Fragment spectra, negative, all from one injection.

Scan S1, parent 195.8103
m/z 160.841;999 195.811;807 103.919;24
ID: Likely inorganic or metal-containing ion. A better scan would help confirm this. Estimated probability 0.78. RT 0.4 min. CE 30.

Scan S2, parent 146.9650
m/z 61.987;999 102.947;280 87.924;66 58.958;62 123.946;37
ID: Likely inorganic or metal-containing ion. A better scan would help confirm this. Estimated probability 0.77. RT 0.4 min. CE 30.

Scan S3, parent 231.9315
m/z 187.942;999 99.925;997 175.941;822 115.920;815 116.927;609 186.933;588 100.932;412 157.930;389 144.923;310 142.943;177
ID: Likely inorganic or metal-containing ion. Estimated probability 0.80. RT 0.4 min. CE 30.

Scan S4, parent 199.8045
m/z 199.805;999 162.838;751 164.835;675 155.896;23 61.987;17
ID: Likely inorganic or metal-containing ion. A better scan would help confirm this. Estimated probability 0.78. RT 0.4 min. CE 30.

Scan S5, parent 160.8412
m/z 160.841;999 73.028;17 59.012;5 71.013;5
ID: Likely inorganic or metal-containing ion. A better scan would help confirm this. Estimated probability 0.78. RT 0.4 min. CE 30.

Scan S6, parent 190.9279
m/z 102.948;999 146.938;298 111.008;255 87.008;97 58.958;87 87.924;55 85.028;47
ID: Likely inorganic or metal-containing ion. Estimated probability 0.80. RT 0.4 min. CE 30.

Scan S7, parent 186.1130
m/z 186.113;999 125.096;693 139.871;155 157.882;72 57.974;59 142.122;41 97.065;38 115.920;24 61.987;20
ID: Tentatively 9-amino-9-oxononanoic acid, NC(=O)CCCCCCCC(=O)O (C9H17NO3, [M-H]-). Estimated probability 0.59. RT 0.5 min. CE 30.
Peaks:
97.065 = C6H9O-
125.096 = C8H13O-
142.122 = C8H16NO-
186.113 = C9H16NO3- (precursor)
Ranked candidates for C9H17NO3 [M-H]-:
59% 9-amino-9-oxononanoic acid, NC(=O)CCCCCCCC(=O)O
4% 3-(2-amino-2-oxoethyl)-5-methylhexanoic acid, CC(C)CC(CC(N)=O)CC(=O)O
37% none of these

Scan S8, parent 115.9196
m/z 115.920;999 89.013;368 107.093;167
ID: Likely inorganic or metal-containing ion. A better scan would help confirm this. Estimated probability 0.78. RT 0.5 min. CE 30.

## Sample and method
Organism or sample type: Arabidopsis thaliana
Instrument: Thermo Q Exactive HF hybrid Orbitrap
Preparation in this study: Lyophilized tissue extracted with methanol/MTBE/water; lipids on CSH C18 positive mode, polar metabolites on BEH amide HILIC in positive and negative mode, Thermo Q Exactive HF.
Material: plant tissue
Method: HILIC amide, negative mode
Dataset: Arabidopsis Nit1 knockout metabolomics
